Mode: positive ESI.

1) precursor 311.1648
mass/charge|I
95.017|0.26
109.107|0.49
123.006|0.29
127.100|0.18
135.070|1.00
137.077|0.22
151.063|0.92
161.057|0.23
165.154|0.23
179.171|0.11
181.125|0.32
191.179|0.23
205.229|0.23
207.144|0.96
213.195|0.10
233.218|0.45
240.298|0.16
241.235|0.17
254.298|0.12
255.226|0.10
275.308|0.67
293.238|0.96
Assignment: Composition C20H23O3+; not identified further. A better scan would help confirm this. Some main peaks are unassigned, so the spectrum may be mixed. It comes off at 19.0 min.

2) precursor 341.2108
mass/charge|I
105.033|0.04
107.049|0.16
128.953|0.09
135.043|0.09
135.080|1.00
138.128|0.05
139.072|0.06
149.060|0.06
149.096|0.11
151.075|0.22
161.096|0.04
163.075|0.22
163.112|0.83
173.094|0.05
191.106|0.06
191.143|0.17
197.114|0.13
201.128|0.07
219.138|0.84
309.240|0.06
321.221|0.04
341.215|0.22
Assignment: C22H29O3+; most likely C22H28O3 as [M+H]+. No structure assigned. (p = 0.85). It comes off at 17.1 min.

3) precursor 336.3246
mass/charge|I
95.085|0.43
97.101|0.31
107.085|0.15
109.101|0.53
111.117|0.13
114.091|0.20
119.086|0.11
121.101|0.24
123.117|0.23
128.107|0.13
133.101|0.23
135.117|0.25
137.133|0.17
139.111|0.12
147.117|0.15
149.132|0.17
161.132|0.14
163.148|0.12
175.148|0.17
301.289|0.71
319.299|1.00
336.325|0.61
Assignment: Neutral losses: NH3 to 319.299, H2O + NH3 to 301.289. A weak lead: FA 22:2 amide, C22H41NO, [M+H]+. (p = 0.80). It comes off at 19.3 min.

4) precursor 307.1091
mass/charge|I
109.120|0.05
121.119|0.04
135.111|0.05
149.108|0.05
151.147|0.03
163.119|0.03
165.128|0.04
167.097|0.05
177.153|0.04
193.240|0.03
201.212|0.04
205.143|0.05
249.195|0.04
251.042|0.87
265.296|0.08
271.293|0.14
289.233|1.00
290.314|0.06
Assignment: Best ion formula, uncertain: C16H20O4P+. Some main peaks are unassigned, so the spectrum may be mixed. It comes off at 18.4 min.

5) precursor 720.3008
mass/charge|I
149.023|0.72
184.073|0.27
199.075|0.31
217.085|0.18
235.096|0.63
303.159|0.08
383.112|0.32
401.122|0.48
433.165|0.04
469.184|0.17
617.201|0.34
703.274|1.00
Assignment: Neutral losses: NH3 to 703.274. Best ion formula, uncertain: C39H46NO12+. (p = 0.69). It comes off at 19.0 min.

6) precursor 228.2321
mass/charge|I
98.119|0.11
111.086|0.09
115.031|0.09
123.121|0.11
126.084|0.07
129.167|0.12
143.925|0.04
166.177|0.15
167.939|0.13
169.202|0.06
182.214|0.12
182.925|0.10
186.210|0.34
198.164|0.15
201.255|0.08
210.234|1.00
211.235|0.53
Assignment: Best ion formula, uncertain: C14H30NO+. A better scan would help confirm this. Some main peaks are unassigned, so the spectrum may be mixed. It comes off at 17.3 min.

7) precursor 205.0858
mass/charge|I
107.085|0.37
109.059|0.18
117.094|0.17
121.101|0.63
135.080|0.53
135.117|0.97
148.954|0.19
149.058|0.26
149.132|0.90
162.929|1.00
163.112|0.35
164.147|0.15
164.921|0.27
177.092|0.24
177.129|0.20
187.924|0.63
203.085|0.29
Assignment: Best ion formula, uncertain: C12H13O3+. This spectrum alone may not be enough to confirm it. It comes off at 17.1 min.

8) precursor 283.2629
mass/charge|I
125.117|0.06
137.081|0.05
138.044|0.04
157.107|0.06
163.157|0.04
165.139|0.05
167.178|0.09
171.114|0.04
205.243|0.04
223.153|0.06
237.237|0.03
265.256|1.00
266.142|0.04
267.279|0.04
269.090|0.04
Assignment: Best ion formula, uncertain: C18H35O2+. It comes off at 18.5 min.

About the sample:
Species: Homo sapiens
Instrument: LTQ Orbitrap Velos
Method: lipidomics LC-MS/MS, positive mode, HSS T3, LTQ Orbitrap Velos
Time: 24 h
Treatment: mock infection (no virus)
Material: primary lung fibroblasts
Data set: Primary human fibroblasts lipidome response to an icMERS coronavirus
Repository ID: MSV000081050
